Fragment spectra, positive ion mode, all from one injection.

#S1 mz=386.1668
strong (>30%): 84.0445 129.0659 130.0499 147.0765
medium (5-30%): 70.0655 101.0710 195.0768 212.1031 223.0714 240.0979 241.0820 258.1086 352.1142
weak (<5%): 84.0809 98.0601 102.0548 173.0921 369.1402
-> Tentatively NC(=O)CCC(NC(=O)C(CCC(N)=O)NC(=O)C1CCC(=O)N1)C(=O)O or a related isomer (C15H23N5O7, [M+H]+). Confidence 0.51. RT 189 s.
Assigned peaks: 369.1402: C15H21N4O7+ (loss of NH3); 258.1086: C10H16N3O5+ (loss of C5H8N2O2); 241.0820: C10H13N2O5+ (loss of C5H11N3O2); 240.0979: C10H14N3O4+ (loss of C5H10N2O3); 223.0714: C10H11N2O4+ (loss of C5H13N3O3); 212.1031: C9H14N3O3+ (loss of C6H10N2O4); 195.0768: C9H11N2O3+ (loss of C6H13N3O4); 147.0765: C5H11N2O3+; 130.0499: C5H8NO3+; 129.0659: C5H9N2O2+; 101.0710: C4H9N2O+; 84.0445: C4H6NO+; 70.0655: C4H8N+
Possible structures (probability): NC(=O)CCC(NC(=O)C(CCC(N)=O)NC(=O)C1CCC(=O)N1)C(=O)O as [M+H]+: 0.34; Glu-Gln-Gln, NC(=O)CCC(NC(=O)C(CCC(N)=O)NC(=O)C(N)CCC(=O)O)C(=O)O as [M+H-H2O]+: 0.03; something else: 0.63

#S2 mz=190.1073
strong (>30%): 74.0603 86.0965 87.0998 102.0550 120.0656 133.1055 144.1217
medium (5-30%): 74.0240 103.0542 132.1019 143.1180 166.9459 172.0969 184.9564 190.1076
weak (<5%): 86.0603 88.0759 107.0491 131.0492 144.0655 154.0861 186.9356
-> Composition C8H16NO4+; not identified further. Class: Carboxylic acids and derivatives. Confidence 1.00. RT 211 s.
Assigned peaks: 190.1076: precursor; 172.0969: C8H14NO3+ (loss of H2O); 132.1019: C6H14NO2+ (loss of C2H2O2); 120.0656: C4H10NO3+ (loss of C4H6O); 107.0491: C7H7O+ (loss of CH9NO3); 102.0550: C4H8NO2+ (loss of C4H8O2); 86.0965: C5H12N+ (loss of C3H4O4); 86.0603: C4H8NO+ (loss of C4H8O3); 74.0603: C3H8NO+ (loss of C5H8O3); 74.0240: C2H4NO2+ (loss of C6H12O2)

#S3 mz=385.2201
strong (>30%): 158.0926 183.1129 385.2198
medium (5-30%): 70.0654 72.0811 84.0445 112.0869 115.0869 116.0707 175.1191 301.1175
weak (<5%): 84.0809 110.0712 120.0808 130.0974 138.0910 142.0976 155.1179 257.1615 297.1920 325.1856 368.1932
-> Tentatively PyroGlu-Val-Arg, CC(C)C(NC(=O)C1CCC(=O)N1)C(=O)NC(CCCN=C(N)N)C(=O)O or a related isomer (C16H28N6O5, [M+H]+). Class: Polypeptides. Confidence 0.67. RT 214 s.
Assigned peaks: 385.2198: precursor; 368.1932: C16H26N5O5+ (loss of NH3); 297.1920: C14H25N4O3+ (loss of C2H4N2O2); 257.1615: C11H21N4O3+ (loss of C5H8N2O2); 183.1129: C9H15N2O2+; 175.1191: C6H15N4O2+; 158.0926: C6H12N3O2+; 155.1179: C8H15N2O+; 142.0976: C6H12N3O+; 138.0910: C8H12NO+; 130.0974: C5H12N3O+; 120.0808: C8H10N+; 116.0707: C5H10NO2+; 115.0869: C5H11N2O+; 112.0869: C5H10N3+; 110.0712: C5H8N3+; 84.0809: C5H10N+; 84.0445: C4H6NO+; 72.0811: C4H10N+; 70.0654: C4H8N+
Possible structures (probability): PyroGlu-Val-Arg, CC(C)C(NC(=O)C1CCC(=O)N1)C(=O)NC(CCCN=C(N)N)C(=O)O as [M+H]+: 0.67; glutamylvalylarginine, CC(C)C(NC(=O)C(N)CCC(=O)O)C(=O)NC(CCCN=C(N)N)C(=O)O as [M+H-H2O]+: 0.03; something else: 0.30

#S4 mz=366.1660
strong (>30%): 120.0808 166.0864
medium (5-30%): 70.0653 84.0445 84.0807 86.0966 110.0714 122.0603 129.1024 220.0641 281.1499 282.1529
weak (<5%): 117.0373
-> Small ions: 129.1024 C6H13N2O+, 122.0603 C7H8NO+, 120.0808 C8H10N+, 110.0714 C5H8N3+, 86.0966 C5H12N+, 84.0807 C5H10N+, 84.0445 C4H6NO+, 70.0653 C4H8N+. Tentative formulas, best first: C17H24N3O6+ (82% of fragment height). RT 218 s.

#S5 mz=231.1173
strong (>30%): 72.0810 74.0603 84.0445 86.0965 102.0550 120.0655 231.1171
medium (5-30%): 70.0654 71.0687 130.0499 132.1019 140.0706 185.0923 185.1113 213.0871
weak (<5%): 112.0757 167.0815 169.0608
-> Small ions: 140.0706 C7H10NO2+, 132.1019 C6H14NO2+, 102.0550 C4H8NO2+, 86.0965 C5H12N+, 84.0445 C4H6NO+, 74.0603 C3H8NO+, 72.0810 C4H10N+, 70.0654 C4H8N+. RT 221 s.

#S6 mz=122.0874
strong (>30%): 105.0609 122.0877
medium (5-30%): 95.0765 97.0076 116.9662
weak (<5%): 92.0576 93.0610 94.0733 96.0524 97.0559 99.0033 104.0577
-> Precursor loses NH3 to 105.0609, HCN to 95.0765. RT 227 s.

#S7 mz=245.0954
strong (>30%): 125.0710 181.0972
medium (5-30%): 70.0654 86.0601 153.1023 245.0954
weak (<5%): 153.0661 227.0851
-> Tentatively Cyclo(L-Pro-OMet), C[S+]([O-])CCC1NC(=O)C2CCCN2C1=O or a related isomer (C10H16N2O3S, [M+H]+). Class: Carboxylic acids and derivatives. Confidence 0.64. RT 229 s.
Assigned peaks: 245.0954: precursor; 181.0972: C9H13N2O2+ (loss of CH4OS); 153.1023: C8H13N2O+ (loss of C2H4O2S); 125.0710: C6H9N2O+ (loss of C4H8O2S); 86.0601: C4H8NO+ (loss of C6H9NO2S); 70.0654: C4H8N+ (loss of C6H9NO3S)
Possible structures for C10H16N2O3S [M+H]+ (probability): Cyclo(L-Pro-OMet), C[S+]([O-])CCC1NC(=O)C2CCCN2C1=O: 0.64; something else: 0.36

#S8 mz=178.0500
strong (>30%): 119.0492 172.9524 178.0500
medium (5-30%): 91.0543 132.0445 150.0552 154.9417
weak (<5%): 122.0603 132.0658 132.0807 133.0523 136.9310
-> C9H8NO3+; most likely C9H7NO3 as [M+H]+. No structure assigned. Confidence 0.77. RT 246 s.
Assigned peaks: 178.0500: precursor; 150.0552: C8H8NO2+ (loss of CO); 133.0523: C8H7NO+•; 132.0445: C8H6NO+ (loss of CH2O2); 119.0492: C8H7O+ (loss of CHNO2); 91.0543: C7H7+ (loss of C2HNO3)

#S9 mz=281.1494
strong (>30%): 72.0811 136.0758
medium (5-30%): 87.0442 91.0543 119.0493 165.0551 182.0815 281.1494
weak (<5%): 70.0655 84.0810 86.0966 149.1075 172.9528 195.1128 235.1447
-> Tentatively Val-Tyr, CC(C)C(N)C(=O)NC(Cc1ccc(O)cc1)C(=O)O or a related isomer (C14H20N2O4, [M+H]+). Class: Carboxylic acids and derivatives. Confidence 0.68. RT 257 s.
Assigned peaks: 281.1494: precursor; 182.0815: C9H12NO3+ (loss of C5H9NO); 165.0551: C9H9O3+ (loss of C5H12N2O); 136.0758: C8H10NO+ (loss of C6H11NO3); 119.0493: C8H7O+ (loss of C6H14N2O3); 91.0543: C7H7+ (loss of C7H14N2O4); 87.0442: C4H7O2+ (loss of C10H14N2O2); 84.0810: C5H10N+ (loss of C9H11NO4); 72.0811: C4H10N+
Possible structures for C14H20N2O4 [M+H]+ (probability): Val-Tyr, CC(C)C(N)C(=O)NC(Cc1ccc(O)cc1)C(=O)O: 0.22; Tyrosyl-Valine, CC(C)C(NC(=O)C(N)Cc1ccc(O)cc1)C(=O)O: 0.05; something else: 0.73

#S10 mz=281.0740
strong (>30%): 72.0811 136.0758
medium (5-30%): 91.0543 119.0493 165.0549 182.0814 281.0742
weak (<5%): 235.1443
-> Small ions: 91.0543 C7H7+, 72.0811 C4H10N+. Tentative formulas, best first: C10H14N2NaO6+ (93% of fragment height). RT 273 s.

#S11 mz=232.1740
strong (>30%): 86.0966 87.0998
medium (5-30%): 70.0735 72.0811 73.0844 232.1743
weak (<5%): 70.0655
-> Tentatively H-Ile-Val-OH, CCC(C)C(N)C(=O)NC(C(=O)O)C(C)C or a related isomer (C11H22N2O3, [M+H]+). Class: Carboxylic acids and derivatives. The selected precursor is its M+1 isotope peak. Confidence 0.53. RT 275 s.

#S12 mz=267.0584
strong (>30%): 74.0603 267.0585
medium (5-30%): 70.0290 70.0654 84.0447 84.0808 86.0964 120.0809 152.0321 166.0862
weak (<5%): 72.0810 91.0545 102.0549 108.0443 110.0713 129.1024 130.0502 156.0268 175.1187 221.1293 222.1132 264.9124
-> Tentatively PyroGlu-Asp, O=C(O)CC(NC(=O)C1CCC(=O)N1)C(=O)O or a related isomer (C9H12N2O6, [M+Na]+). This ion alone may not settle the call. Confidence 0.60. RT 282 s.
Assigned peaks: 267.0585: precursor; 156.0268: C4H7NNaO4+ (loss of C5H5NO2); 152.0321: C5H7NNaO3+ (loss of C4H5NO3); 130.0502: C5H8NO3+ (loss of C4H4NNaO3); 120.0809: C8H10N+ (loss of CH2NNaO6); 108.0443: C6H6NO+ (loss of C3H6NNaO5); 102.0549: C4H8NO2+ (loss of C5H4NNaO4); 91.0545: C7H7+ (loss of C2H5N2NaO6); 84.0808: C5H10N+ (loss of C4H2NNaO6); 84.0447: C4H6NO+ (loss of C5H6NNaO5); 74.0603: C3H8NO+ (loss of C6H4NNaO5); 72.0810: C4H10N+ (loss of C5H2NNaO6); 70.0654: C4H8N+ (loss of C5H4NNaO6); 70.0290: C3H4NO+ (loss of C6H8NNaO5)

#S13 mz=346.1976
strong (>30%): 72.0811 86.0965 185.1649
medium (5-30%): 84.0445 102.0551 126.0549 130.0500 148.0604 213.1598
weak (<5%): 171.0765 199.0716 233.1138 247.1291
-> Tentatively Leu-Asp-Val, CC(C)CC(N)C(=O)NC(CC(=O)O)C(=O)NC(C(=O)O)C(C)C or a related isomer (C15H27N3O6, [M+H]+). Class: Polypeptides. Confidence 0.51. RT 282 s.
Assigned peaks: 247.1291: C10H19N2O5+ (loss of C5H9NO); 213.1598: C11H21N2O2+ (loss of C4H7NO4); 185.1649: C10H21N2O+ (loss of C5H7NO5); 148.0604: C5H10NO4+ (loss of C10H18N2O2); 130.0500: C5H8NO3+; 126.0549: C6H8NO2+; 102.0551: C4H8NO2+; 86.0965: C5H12N+; 84.0445: C4H6NO+; 72.0811: C4H10N+

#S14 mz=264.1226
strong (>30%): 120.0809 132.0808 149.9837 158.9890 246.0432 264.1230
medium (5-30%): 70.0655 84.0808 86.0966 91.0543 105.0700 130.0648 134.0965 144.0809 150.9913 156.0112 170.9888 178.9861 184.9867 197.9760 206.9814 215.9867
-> Composition C14H18NO4+; not identified further. This scan alone may not settle the call. RT 291 s.

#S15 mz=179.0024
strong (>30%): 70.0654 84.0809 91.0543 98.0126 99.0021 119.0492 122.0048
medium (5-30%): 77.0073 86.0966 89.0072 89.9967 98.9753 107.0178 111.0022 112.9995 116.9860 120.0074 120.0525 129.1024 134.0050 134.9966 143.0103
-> Unassigned. RT 293 s.

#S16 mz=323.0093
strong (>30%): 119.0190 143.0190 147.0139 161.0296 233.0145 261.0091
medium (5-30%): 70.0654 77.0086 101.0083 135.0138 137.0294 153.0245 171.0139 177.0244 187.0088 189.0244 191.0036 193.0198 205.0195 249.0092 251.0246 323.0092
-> Precursor loses C2H2O3 to 249.0092. Small ions: 70.0654 C4H8N+. RT 295 s.

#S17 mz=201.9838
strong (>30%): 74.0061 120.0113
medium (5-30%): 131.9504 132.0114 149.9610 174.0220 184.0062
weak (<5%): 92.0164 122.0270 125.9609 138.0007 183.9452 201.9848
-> [M+H]+ of C3H7NO5S2; best candidate, uncertain: Cysteine-S-sulfate, NC(CSS(=O)(=O)O)C(=O)O. This spectrum alone may not be enough to confirm it. Confidence 0.55. RT 313 s.
Assigned peaks: 201.9848: precursor; 122.0270: C3H8NO2S+ (loss of SO3); 120.0113: C3H6NO2S+ (loss of H2O3S); 92.0164: C2H6NOS+ (loss of CH2O4S); 74.0061: C2H4NS+ (loss of CH4O5S)
Possible structures for C3H7NO5S2 [M+H]+ (probability): Cysteine-S-sulfate, NC(CSS(=O)(=O)O)C(=O)O: 0.55; something else: 0.45

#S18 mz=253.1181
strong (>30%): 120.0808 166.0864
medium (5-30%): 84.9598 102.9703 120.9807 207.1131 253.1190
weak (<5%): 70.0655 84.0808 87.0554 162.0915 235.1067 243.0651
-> Likely Ser-phe, NC(CO)C(=O)NC(Cc1ccccc1)C(=O)O or a close isomer (C12H16N2O4, [M+H]+). Class: Carboxylic acids and derivatives. Confidence 0.89. RT 330 s.
Assigned peaks: 253.1190: precursor; 207.1131: C11H15N2O2+ (loss of CH2O2); 166.0864: C9H12NO2+ (loss of C3H5NO2); 120.0808: C8H10N+ (loss of C4H7NO4)
Possible structures for C12H16N2O4 [M+H]+ (probability): Ser-phe, NC(CO)C(=O)NC(Cc1ccccc1)C(=O)O: 0.89; something else: 0.11

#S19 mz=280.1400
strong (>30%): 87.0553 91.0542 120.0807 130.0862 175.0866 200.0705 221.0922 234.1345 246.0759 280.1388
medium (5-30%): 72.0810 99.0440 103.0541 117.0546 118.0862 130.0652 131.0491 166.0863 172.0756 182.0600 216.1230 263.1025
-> Tentative composition C11H22NO7+. This scan alone may not settle the call. RT 330 s.

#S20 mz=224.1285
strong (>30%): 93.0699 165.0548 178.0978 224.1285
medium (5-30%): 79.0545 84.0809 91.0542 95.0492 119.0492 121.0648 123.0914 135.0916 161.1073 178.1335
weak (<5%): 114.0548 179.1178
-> Tentative composition C12H18NO3+. Confidence 0.80. RT 420 s.
Assigned peaks: 224.1285: precursor; 165.0548: C9H9O3+ (loss of C3H9N); 121.0648: C8H9O+ (loss of C4H9NO2); 119.0492: C8H7O+ (loss of C4H11NO2); 114.0548: C5H8NO2+ (loss of C7H10O); 95.0492: C6H7O+ (loss of C6H11NO2); 93.0699: C7H9+ (loss of C5H9NO3); 91.0542: C7H7+ (loss of C5H11NO3); 84.0809: C5H10N+ (loss of C7H8O3); 79.0545: C6H7+ (loss of C6H11NO3)

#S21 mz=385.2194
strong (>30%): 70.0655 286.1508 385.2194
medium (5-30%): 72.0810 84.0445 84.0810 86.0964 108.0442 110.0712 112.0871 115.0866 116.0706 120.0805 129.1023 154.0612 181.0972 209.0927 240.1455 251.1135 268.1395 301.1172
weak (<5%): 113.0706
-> Small ions: 154.0612 C6H8N3O2+, 129.1023 C6H13N2O+, 120.0805 C8H10N+, 116.0706 C5H10NO2+, 115.0866 C5H11N2O+, 113.0706 C5H9N2O+, 112.0871 C5H10N3+, 110.0712 C5H8N3+, 108.0442 C6H6NO+, 86.0964 C5H12N+, 84.0810 C5H10N+, 84.0445 C4H6NO+, 72.0810 C4H10N+, 70.0655 C4H8N+. Tentative formulas, best first: C16H29N6O5+ (95% of fragment height). RT 428 s.

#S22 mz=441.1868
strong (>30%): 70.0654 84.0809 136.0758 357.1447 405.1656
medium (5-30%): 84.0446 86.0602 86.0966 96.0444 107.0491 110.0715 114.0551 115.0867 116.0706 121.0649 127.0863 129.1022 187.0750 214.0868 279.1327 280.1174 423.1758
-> Tentative composition C20H29N2O9+. Confidence 0.52. RT 431 s.
Assigned peaks: 423.1758: C20H27N2O8+ (loss of H2O); 405.1656: C20H25N2O7+ (loss of 2 H2O); 357.1447: C19H21N2O5+ (loss of CH8O4); 280.1174: C14H18NO5+ (loss of C6H11NO4); 214.0868: C13H12NO2+; 187.0750: C12H11O2+; 136.0758: C8H10NO+; 129.1022: C6H13N2O+; 127.0863: C6H11N2O+; 121.0649: C8H9O+; 116.0706: C5H10NO2+; 115.0867: C5H11N2O+; 114.0551: C5H8NO2+; 107.0491: C7H7O+; 96.0444: C5H6NO+; 86.0966: C5H12N+; 86.0602: C4H8NO+; 84.0809: C5H10N+; 84.0446: C4H6NO+; 70.0654: C4H8N+
Possible structures for C20H28N2O9 [M+H]+ (probability): O=C(CNC(Cc1ccc(O)cc1)C(=O)N1CCCC1C(=O)O)C(O)C(O)C(O)CO (in silico): 0.08; NC(Cc1ccc(O)cc1)C(=O)N1CCCC1C(=O)OCC1OC(O)C(O)C(O)C1O: 0.05; O=C(O)C1CCCN1C(=O)C(Cc1ccc(O)cc1)NCC1(O)OC(CO)C(O)C1O (in silico): 0.03; something else: 0.84

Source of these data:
Acquired on: Q Exactive
This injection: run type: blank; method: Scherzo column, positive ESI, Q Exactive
Study: Tomato Endophyte Positive Mode
